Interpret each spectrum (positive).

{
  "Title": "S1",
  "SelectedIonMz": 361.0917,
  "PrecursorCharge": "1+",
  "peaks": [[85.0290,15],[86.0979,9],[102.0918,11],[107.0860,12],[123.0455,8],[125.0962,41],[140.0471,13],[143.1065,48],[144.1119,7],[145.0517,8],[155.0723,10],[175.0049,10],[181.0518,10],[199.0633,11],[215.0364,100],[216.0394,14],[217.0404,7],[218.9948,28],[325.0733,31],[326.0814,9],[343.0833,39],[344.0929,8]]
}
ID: By mass alone: 143.1065 C8H15O2+, 125.0962 C8H13O+, 107.0860 C8H11+, 102.0918 C5H12NO+, 85.0290 C4H5O2+. No formula scored well. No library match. Elutes at 0.9 min.

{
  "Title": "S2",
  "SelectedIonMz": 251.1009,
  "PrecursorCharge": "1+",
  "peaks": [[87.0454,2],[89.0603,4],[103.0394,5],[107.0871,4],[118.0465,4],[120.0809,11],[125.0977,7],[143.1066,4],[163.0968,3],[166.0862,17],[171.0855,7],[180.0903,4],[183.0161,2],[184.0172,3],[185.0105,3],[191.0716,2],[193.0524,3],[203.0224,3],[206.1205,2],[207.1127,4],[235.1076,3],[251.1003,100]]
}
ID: Ion formula probably C10H16N2NaO4+. A better scan would help confirm this. Elutes at 0.9 min.

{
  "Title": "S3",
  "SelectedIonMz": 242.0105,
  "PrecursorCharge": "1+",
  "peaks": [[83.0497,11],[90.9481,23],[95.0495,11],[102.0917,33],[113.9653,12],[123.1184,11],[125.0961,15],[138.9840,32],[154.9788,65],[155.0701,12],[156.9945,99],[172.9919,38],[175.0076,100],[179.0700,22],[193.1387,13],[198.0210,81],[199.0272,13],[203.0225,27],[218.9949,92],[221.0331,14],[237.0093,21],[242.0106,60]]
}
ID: Reads as iron adduct ion (FeC8H12NO4+). Elutes at 1.0 min.

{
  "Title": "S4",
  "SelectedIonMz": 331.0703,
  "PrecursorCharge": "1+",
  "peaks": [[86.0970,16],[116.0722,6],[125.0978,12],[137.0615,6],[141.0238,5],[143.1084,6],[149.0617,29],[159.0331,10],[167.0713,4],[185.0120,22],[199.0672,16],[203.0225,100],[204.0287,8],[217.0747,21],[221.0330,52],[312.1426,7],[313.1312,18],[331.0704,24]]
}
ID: Mass differences fit C6H10O4 to 185.0120. By mass alone: 86.0970 C5H12N+. Commonly read as 86.0970 (leucine or isoleucine immonium), though other structures fit. No formula scored well. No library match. Elutes at 1.0 min.

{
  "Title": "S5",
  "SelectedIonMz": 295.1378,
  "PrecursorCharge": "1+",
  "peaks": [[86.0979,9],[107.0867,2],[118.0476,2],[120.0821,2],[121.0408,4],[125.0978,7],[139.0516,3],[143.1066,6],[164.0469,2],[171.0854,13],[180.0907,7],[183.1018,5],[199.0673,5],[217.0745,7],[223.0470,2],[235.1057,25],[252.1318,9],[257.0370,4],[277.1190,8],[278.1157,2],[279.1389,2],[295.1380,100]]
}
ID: Ion formula probably C11H20N4NaO4+. Elutes at 1.0 min.
Peaks:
- 143.1066 C8H15O2+
- 171.0854 C4H12N4NaO2+
- 235.1057 C10H16N2NaO3+ (loss of CH4N2O)
- 252.1318 C10H19N3NaO3+ (loss of HNCO)
- 295.1380 C11H20N4NaO4+ precursor

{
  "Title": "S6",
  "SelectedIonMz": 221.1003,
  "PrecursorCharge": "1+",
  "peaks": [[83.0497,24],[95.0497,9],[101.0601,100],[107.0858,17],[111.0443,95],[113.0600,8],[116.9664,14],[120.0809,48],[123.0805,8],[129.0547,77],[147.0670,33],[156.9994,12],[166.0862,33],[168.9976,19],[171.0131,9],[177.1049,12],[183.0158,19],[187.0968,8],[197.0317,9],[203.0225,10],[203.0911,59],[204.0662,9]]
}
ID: Mass differences fit H2O to 203.0911. By mass alone: 129.0547 C6H9O3+, 113.0600 C6H9O2+, 107.0858 C8H11+, 95.0497 C6H7O+, 83.0497 C5H7O+. No formula scored well. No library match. Elutes at 1.0 min.

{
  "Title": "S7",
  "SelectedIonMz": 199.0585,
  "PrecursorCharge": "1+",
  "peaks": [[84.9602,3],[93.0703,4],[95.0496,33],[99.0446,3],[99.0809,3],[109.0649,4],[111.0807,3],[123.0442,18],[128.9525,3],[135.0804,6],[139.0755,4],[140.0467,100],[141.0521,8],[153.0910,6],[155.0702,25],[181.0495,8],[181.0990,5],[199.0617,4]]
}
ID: By mass alone: 155.0702 C8H11O3+, 123.0442 C7H7O2+, 95.0496 C6H7O+. No formula scored well. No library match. Elutes at 1.1 min.

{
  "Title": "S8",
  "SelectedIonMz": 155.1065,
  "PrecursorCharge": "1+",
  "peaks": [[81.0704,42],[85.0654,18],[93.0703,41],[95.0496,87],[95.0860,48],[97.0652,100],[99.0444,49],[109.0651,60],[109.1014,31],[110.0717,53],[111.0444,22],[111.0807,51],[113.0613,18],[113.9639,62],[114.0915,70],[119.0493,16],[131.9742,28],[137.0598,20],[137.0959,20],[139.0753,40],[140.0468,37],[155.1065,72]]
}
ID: Ion C9H15O2+, likely [M+H]+ of C9H14O2; structure open. Elutes at 1.1 min.
Peaks:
- 81.0704 C6H9+ (loss of C3H6O2)
- 85.0654 C5H9O+ (loss of C4H6O)
- 93.0703 C7H9+ (loss of C2H6O2)
- 95.0496 C6H7O+ (loss of C3H8O)
- 95.0860 C7H11+ (loss of C2H4O2)
- 97.0652 C6H9O+ (loss of C3H6O)
- 99.0444 C5H7O2+ (loss of C4H8)
- 109.0651 C7H9O+ (loss of C2H6O)
- 109.1014 C8H13+ (loss of CH2O2)
- 111.0444 C6H7O2+ (loss of C3H8)
- 111.0807 C7H11O+ (loss of C2H4O)
- 137.0959 C9H13O+ (loss of H2O)
- 139.0753 C8H11O2+ (loss of CH4)
- 155.1065 C9H15O2+ precursor

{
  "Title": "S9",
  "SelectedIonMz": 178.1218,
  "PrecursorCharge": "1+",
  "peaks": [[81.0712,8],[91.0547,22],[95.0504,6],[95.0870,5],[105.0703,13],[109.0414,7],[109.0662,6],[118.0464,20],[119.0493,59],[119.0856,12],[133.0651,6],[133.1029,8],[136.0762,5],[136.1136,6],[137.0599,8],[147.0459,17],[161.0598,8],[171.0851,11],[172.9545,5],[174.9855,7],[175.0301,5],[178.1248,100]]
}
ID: Mass differences fit C2H7N to 133.0651, C3H9N to 119.0493. By mass alone: 136.0762 C8H10NO+, 119.0856 C9H11+, 105.0703 C8H9+, 91.0547 C7H7+. Commonly read as 91.0547 (benzyl or tropylium), though other structures fit. No formula scored well. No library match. Elutes at 1.1 min.

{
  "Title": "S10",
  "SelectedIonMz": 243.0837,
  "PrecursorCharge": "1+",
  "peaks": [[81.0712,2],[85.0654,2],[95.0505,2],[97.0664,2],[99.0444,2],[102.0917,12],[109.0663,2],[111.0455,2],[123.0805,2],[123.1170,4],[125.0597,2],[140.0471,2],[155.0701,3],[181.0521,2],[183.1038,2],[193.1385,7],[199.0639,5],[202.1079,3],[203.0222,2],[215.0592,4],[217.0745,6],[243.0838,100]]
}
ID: By mass alone: 99.0444 C5H7O2+, 85.0654 C5H9O+. No formula scored well. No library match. Elutes at 1.1 min.

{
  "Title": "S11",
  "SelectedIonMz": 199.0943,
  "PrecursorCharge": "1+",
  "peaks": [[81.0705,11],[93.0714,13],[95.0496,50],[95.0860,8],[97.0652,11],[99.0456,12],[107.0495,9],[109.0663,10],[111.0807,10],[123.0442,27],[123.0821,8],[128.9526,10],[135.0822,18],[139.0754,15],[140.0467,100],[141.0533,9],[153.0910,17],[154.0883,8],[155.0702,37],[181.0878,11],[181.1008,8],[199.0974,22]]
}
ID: By mass alone: 155.0702 C8H11O3+, 123.0442 C7H7O2+. No formula scored well. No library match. Elutes at 1.1 min.

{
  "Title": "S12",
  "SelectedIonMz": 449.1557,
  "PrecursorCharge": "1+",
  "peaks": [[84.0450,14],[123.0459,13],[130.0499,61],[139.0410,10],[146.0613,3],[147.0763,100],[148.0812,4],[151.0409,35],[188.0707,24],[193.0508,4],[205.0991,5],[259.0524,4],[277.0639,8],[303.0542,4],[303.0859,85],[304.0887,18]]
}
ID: Ion C21H25N2O9+, likely [M+H]+ of C21H24N2O9; structure open. Elutes at 1.1 min.
Peaks:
- 84.0450 C4H6NO+
- 130.0499 C5H8NO3+
- 147.0763 C5H11N2O3+
- 188.0707 C11H10NO2+
- 303.0859 C16H15O6+
Candidates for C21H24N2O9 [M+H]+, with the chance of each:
- NC(=O)CCC(NCc1c(O)cc(O)c2c1OC(c1ccc(O)c(O)c1)C(O)C2)C(=O)O (in silico) 15%
- none of these 85%

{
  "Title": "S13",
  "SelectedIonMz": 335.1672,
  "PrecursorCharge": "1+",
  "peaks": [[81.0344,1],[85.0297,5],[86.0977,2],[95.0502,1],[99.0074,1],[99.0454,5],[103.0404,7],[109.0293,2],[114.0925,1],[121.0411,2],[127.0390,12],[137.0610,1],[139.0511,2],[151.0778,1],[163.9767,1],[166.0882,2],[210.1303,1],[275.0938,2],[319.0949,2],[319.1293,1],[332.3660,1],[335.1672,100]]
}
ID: By mass alone: 127.0390 C6H7O3+, 99.0074 C4H3O3+. No formula scored well. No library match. Elutes at 1.2 min.

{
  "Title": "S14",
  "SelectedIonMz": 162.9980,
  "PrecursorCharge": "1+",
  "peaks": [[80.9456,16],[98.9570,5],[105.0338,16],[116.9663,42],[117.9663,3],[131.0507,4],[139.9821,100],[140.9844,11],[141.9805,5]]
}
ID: Likely inorganic or metal-containing ion. Elutes at 1.2 min.

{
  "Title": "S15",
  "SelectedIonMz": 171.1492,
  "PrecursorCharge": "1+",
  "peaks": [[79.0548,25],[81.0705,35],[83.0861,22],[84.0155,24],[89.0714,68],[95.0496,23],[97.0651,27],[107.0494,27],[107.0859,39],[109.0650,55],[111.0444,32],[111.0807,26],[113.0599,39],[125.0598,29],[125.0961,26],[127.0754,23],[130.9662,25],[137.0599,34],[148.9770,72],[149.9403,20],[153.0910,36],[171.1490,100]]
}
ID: Ion formula probably C9H19N2O+. This spectrum alone may not be enough to confirm it. Much of the strong signal is not assigned to this ion. Elutes at 1.2 min.

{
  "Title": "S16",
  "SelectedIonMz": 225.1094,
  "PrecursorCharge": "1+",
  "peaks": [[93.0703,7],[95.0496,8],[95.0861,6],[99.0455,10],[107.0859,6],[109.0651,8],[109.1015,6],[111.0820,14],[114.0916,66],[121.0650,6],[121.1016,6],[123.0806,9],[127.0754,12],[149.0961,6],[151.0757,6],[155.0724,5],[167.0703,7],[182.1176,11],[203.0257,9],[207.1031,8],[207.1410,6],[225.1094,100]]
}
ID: Ion formula probably C10H18NaO4+. Elutes at 1.2 min.

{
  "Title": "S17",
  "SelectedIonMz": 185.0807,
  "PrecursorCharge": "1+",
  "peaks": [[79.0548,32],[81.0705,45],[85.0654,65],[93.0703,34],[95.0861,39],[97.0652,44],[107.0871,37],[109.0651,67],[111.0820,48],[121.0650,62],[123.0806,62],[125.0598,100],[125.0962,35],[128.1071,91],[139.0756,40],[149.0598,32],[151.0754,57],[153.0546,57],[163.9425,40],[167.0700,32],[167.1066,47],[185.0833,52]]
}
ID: Mass differences fit CH4O to 153.0546, CH2O2 to 139.0756, C2H4O2 to 125.0598, CH2O2 + H2O to 121.0650. By mass alone: 153.0546 C8H9O3+, 139.0756 C8H11O2+, 125.0962 C8H13O+, 125.0598 C7H9O2+, 121.0650 C8H9O+, 109.0651 C7H9O+, 97.0652 C6H9O+, 95.0861 C7H11+, 93.0703 C7H9+, 85.0654 C5H9O+, 81.0705 C6H9+, 79.0548 C6H7+. No formula scored well. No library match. Elutes at 1.2 min.

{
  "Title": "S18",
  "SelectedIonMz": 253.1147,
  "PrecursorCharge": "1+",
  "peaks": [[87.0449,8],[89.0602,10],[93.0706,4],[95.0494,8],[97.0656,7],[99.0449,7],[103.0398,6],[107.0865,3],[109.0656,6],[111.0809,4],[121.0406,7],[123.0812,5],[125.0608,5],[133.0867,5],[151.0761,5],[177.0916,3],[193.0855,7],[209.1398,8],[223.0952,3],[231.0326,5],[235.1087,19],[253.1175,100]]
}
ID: By mass alone: 133.0867 C6H13O3+, 111.0809 C7H11O+, 95.0494 C6H7O+, 93.0706 C7H9+, 89.0602 C4H9O2+. Commonly read as 133.0867 (polyethylene glycol unit), 89.0602 (polyethylene glycol unit), though other structures fit. No formula scored well. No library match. Elutes at 1.2 min.

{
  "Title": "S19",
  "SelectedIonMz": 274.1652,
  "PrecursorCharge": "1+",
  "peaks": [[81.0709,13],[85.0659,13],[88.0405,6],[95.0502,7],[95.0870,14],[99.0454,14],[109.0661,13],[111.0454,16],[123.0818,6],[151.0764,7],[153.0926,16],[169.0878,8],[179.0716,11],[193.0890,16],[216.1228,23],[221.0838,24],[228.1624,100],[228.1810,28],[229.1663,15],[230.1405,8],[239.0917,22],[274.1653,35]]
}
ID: Ion formula probably C13H24NO5+. A better scan would help confirm this. Elutes at 1.3 min.

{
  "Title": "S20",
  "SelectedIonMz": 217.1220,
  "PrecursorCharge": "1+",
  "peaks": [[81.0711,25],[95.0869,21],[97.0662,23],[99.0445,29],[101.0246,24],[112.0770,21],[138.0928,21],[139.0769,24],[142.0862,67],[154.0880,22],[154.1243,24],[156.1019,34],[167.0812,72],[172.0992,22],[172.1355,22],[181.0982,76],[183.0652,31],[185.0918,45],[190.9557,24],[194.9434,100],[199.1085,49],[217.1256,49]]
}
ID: Ion formula probably C14H17O2+. This spectrum alone may not be enough to confirm it. Much of the strong signal is not assigned to this ion. Elutes at 1.3 min.

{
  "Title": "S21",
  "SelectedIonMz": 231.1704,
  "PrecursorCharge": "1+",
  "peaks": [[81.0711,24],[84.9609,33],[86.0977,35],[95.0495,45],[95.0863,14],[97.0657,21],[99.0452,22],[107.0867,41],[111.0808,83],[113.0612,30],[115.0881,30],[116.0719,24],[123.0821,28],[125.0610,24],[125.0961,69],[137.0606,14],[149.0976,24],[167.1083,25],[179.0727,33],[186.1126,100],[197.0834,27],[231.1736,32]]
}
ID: The ion is C11H23N2O3+. A better scan would help confirm this. Elutes at 1.3 min.

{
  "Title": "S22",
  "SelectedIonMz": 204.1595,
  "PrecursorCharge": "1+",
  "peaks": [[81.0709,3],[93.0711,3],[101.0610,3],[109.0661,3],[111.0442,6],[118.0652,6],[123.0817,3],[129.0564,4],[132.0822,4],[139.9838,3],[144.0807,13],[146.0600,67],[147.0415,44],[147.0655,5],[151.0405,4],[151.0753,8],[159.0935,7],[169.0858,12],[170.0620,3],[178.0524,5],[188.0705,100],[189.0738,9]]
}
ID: The ion is C10H22NO3+. A better scan would help confirm this. Much of the strong signal is not assigned to this ion. Elutes at 1.3 min.

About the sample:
Source given for the study: environmental samples
Instrument: Q-Exactive
Preparation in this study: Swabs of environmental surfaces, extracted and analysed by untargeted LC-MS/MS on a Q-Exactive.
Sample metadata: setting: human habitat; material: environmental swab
Project: MS Human Habitat Group 2
